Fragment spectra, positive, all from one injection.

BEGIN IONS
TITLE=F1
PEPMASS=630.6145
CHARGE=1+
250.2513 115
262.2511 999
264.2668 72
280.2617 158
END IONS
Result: Tentatively the lipid Cer 42:2;O2 (C42H81NO3, [M+H-H2O]+). It comes off at 64.1 min.
Peak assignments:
  250.2513 C17H32N+
  262.2511 C18H32N+
  264.2668 C18H34N+
  280.2617 C18H34NO+

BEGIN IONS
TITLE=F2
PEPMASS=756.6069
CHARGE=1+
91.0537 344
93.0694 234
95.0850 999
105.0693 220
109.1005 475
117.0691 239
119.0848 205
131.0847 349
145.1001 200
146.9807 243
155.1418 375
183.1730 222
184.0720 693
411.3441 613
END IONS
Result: By mass alone: 145.1001 C11H13+, 131.0847 C10H11+, 119.0848 C9H11+, 117.0691 C9H9+, 109.1005 C8H13+, 105.0693 C8H9+, 95.0850 C7H11+, 93.0694 C7H9+, 91.0537 C7H7+. Commonly read as 91.0537 (benzyl or tropylium), though other structures fit. It comes off at 63.5 min.

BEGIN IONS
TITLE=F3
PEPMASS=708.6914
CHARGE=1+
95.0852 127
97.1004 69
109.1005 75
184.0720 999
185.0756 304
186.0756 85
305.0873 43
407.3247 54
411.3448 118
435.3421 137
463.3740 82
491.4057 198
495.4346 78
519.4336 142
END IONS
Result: By mass alone: 109.1005 C8H13+, 97.1004 C7H13+, 95.0852 C7H11+. It comes off at 65.1 min.

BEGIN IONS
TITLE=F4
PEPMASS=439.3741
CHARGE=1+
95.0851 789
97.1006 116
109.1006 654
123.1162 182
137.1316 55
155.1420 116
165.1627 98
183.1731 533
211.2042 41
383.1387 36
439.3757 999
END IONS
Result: Ion formula probably C27H51O4+. Class: Glycerolipids. It comes off at 65.3 min.
Peak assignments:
  95.0851 C7H11+
  97.1006 C7H13+
  109.1006 C8H13+
  123.1162 C9H15+
  137.1316 C10H17+
  155.1420 C10H19O+
  165.1627 C12H21+
  183.1731 C12H23O+
  211.2042 C14H27O+
  439.3757 C27H51O4+ (precursor)

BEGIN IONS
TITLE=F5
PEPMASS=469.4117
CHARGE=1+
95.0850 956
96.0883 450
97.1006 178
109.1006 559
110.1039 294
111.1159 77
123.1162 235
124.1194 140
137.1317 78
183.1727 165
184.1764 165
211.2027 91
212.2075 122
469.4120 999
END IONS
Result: By mass alone: 137.1317 C10H17+, 123.1162 C9H15+, 111.1159 C8H15+, 109.1006 C8H13+, 97.1006 C7H13+, 95.0850 C7H11+. It comes off at 65.4 min.

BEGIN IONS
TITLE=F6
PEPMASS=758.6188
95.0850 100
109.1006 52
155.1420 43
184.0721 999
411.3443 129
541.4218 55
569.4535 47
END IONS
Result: By mass alone: 109.1006 C8H13+, 95.0850 C7H11+. It comes off at 64.1 min.

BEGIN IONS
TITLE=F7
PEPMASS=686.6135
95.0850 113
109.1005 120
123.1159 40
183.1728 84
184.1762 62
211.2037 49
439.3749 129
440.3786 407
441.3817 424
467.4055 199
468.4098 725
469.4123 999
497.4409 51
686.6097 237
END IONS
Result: By mass alone: 109.1005 C8H13+, 95.0850 C7H11+. It comes off at 65.3 min.

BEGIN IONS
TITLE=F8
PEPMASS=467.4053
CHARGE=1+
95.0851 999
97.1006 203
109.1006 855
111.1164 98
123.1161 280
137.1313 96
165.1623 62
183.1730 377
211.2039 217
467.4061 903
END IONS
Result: Ion formula probably C29H55O4+. It comes off at 63.7 min.
Peak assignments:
  95.0851 C7H11+
  97.1006 C7H13+
  109.1006 C8H13+
  111.1164 C8H15+
  123.1161 C9H15+
  137.1313 C10H17+
  165.1623 C12H21+
  183.1730 C12H23O+
  211.2039 C14H27O+
  467.4061 C29H55O4+ (precursor)

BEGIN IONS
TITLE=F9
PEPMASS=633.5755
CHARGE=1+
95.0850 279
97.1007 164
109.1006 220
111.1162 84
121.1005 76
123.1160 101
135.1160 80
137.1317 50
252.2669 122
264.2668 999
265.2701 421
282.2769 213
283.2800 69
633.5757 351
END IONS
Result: By mass alone: 137.1317 C10H17+, 135.1160 C10H15+, 123.1160 C9H15+, 121.1005 C9H13+, 111.1162 C8H15+, 109.1006 C8H13+, 97.1007 C7H13+, 95.0850 C7H11+. It comes off at 64.8 min.

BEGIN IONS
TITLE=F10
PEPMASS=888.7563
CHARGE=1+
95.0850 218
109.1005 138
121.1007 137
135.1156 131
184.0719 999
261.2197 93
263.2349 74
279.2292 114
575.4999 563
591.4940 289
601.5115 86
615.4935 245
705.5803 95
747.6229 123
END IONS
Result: By mass alone: 135.1156 C10H15+, 121.1007 C9H13+, 109.1005 C8H13+, 95.0850 C7H11+. It comes off at 65.3 min.

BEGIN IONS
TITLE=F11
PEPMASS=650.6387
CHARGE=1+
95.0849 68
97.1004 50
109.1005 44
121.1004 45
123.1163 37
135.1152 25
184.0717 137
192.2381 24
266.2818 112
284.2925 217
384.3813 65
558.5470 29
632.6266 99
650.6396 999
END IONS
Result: By mass alone: 123.1163 C9H15+, 121.1004 C9H13+, 109.1005 C8H13+, 97.1004 C7H13+, 95.0849 C7H11+. It comes off at 63.0 min.

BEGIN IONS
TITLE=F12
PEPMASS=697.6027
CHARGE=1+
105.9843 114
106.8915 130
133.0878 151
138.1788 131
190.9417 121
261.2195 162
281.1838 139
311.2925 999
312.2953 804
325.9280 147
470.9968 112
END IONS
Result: Ion formula probably C41H81N2O6+. This ion alone may not settle the call. It comes off at 63.6 min.

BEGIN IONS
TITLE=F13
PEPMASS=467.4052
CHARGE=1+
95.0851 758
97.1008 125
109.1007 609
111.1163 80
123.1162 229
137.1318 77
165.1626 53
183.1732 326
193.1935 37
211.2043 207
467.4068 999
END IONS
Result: Ion formula probably C29H55O4+. Class: Glycerolipids. It comes off at 65.3 min.
Peak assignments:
  95.0851 C7H11+
  97.1008 C7H13+
  109.1007 C8H13+
  111.1163 C8H15+
  123.1162 C9H15+
  137.1318 C10H17+
  165.1626 C12H21+
  183.1732 C12H23O+
  193.1935 C14H25+
  211.2043 C14H27O+
  467.4068 C29H55O4+ (precursor)

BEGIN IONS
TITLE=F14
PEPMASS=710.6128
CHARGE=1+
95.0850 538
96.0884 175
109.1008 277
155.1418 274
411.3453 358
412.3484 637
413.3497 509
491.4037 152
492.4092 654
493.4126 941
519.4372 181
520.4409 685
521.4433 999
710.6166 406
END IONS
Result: By mass alone: 109.1008 C8H13+, 95.0850 C7H11+. It comes off at 64.2 min.

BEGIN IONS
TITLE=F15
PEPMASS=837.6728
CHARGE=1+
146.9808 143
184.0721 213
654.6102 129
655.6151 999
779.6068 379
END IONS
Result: Ion formula C47H95N2NaO6P+; adduct and structure open. It comes off at 65.4 min.
Peak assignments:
  146.9808 C2H5NaO4P+
  654.6102 C42H81NNaO2+

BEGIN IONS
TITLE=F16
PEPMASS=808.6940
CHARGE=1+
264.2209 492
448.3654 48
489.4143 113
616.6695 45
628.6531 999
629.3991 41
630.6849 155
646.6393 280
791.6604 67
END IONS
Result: Ion formula C49H94NO7+; adduct and structure open. This scan alone may not settle the call. It comes off at 63.9 min.

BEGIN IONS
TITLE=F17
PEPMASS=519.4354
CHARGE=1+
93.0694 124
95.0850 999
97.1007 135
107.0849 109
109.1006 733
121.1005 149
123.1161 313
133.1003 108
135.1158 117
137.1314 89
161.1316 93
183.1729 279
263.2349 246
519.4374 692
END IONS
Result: C33H59O4+; most likely C33H60O5 as [M+H-H2O]+. No structure assigned. It comes off at 64.3 min.
Peak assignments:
  93.0694 C7H9+
  95.0850 C7H11+
  97.1007 C7H13+
  107.0849 C8H11+
  109.1006 C8H13+
  121.1005 C9H13+
  123.1161 C9H15+
  133.1003 C10H13+
  135.1158 C10H15+
  137.1314 C10H17+
  161.1316 C12H17+
  183.1729 C12H23O+
  263.2349 C18H31O+
  519.4374 C33H59O4+ (precursor)

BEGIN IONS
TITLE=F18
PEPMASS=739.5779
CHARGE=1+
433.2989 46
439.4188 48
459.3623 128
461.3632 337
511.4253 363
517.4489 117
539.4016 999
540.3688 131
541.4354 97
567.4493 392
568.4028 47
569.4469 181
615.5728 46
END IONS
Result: Ion formula C45H80NaO6+; adduct and structure open. This scan alone may not settle the call. It comes off at 64.8 min.

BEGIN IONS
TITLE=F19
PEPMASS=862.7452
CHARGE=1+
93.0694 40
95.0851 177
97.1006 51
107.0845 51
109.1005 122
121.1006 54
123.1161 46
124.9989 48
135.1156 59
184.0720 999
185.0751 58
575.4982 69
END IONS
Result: By mass alone: 135.1156 C10H15+, 121.1006 C9H13+, 109.1005 C8H13+, 107.0845 C8H11+, 97.1006 C7H13+, 95.0851 C7H11+. It comes off at 64.9 min.

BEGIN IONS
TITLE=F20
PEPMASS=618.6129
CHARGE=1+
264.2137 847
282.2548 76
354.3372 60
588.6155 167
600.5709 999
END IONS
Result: Ion formula probably C41H80NO2+. Much of the strong signal is not assigned to this ion. It comes off at 64.2 min.

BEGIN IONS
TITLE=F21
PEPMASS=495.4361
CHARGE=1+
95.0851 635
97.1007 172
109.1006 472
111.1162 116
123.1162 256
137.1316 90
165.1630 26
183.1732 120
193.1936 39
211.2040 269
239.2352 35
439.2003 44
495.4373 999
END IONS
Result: Ion formula probably C31H59O4+. It comes off at 65.4 min.
Peak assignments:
  95.0851 C7H11+
  97.1007 C7H13+
  109.1006 C8H13+
  111.1162 C8H15+
  123.1162 C9H15+
  137.1316 C10H17+
  165.1630 C12H21+
  183.1732 C12H23O+
  193.1936 C14H25+
  211.2040 C14H27O+
  239.2352 C16H31O+
  495.4373 C31H59O4+ (precursor)

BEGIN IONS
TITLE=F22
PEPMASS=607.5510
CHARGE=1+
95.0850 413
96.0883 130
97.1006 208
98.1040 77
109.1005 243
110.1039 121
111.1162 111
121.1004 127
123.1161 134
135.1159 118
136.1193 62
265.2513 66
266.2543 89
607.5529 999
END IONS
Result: Ion formula probably C39H73O4+. It comes off at 63.0 min.

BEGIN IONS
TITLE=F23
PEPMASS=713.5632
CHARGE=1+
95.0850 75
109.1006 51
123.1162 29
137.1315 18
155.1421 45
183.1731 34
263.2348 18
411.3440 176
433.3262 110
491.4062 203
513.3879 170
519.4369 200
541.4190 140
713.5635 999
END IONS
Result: Ion formula probably C43H78NaO6+. It comes off at 64.3 min.
Peak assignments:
  95.0850 C7H11+
  109.1006 C8H13+
  123.1162 C9H15+
  137.1315 C10H17+
  155.1421 C10H19O+
  183.1731 C12H23O+
  263.2348 C18H31O+
  433.3262 C25H46NaO4+
  513.3879 C31H54NaO4+
  541.4190 C33H58NaO4+
  713.5635 C43H78NaO6+ (precursor)

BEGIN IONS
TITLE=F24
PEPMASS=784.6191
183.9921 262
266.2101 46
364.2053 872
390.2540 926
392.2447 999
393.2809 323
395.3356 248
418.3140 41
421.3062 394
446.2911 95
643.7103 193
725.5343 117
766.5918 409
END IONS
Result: Lipid PE O-40:3 (C45H86NO7P, [M+H]+); chains and positions are not fixed. This scan alone may not settle the call. It comes off at 63.3 min.
Peak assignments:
  266.2101 C16H28NO2+
  392.2447 C23H37O3P+•

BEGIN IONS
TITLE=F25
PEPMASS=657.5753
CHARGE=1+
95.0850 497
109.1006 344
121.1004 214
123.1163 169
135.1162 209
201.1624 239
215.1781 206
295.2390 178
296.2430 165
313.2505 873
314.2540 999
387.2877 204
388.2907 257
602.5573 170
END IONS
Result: Ion formula probably C43H77O4+. Class: Glycerolipids. It comes off at 63.5 min.
Peak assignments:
  95.0850 C7H11+
  109.1006 C8H13+
  121.1004 C9H13+
  123.1163 C9H15+
  135.1162 C10H15+
  201.1624 C15H21+
  215.1781 C16H23+
  313.2505 C22H33O+
  387.2877 C25H39O3+
  602.5573 C40H74O3+•

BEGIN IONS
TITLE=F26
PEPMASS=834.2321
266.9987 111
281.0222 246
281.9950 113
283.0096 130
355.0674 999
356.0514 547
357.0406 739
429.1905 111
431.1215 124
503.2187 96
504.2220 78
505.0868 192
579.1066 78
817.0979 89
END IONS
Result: Reads as siloxane background ion. This scan alone may not settle the call. It comes off at 64.3 min.

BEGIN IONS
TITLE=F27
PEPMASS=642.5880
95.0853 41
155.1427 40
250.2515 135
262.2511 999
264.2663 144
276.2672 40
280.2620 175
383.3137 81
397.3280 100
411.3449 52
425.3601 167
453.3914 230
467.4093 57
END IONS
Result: Ranked ion formulas (unconfirmed): C41H76N3O2+ (score 0.14, explains 62%). It comes off at 62.9 min.

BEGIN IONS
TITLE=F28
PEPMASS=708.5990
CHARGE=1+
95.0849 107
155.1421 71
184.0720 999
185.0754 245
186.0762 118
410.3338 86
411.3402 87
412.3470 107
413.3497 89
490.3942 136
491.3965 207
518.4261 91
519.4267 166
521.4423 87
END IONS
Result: By mass alone: 155.1421 C10H19O+, 95.0849 C7H11+. It comes off at 63.1 min.

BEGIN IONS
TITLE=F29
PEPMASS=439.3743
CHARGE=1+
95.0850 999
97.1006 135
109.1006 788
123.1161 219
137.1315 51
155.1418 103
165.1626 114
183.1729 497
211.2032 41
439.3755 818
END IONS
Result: Ion formula probably C27H51O4+. Class: Glycerolipids. It comes off at 63.6 min.
Peak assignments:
  95.0850 C7H11+
  97.1006 C7H13+
  109.1006 C8H13+
  123.1161 C9H15+
  137.1315 C10H17+
  155.1418 C10H19O+
  165.1626 C12H21+
  183.1729 C12H23O+
  439.3755 C27H51O4+ (precursor)

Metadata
Sample origin: Mus musculus
Preparation in this study: Modified Folch chloroform-methanol-water extraction; lipid layer in methanol; nanoUPLC HSS T3 column, 90 min gradient; Velos Orbitrap, HCD and CID, positive mode.
Method: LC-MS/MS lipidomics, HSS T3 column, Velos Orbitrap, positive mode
Strain: C57BL/6J
Material: lung
Data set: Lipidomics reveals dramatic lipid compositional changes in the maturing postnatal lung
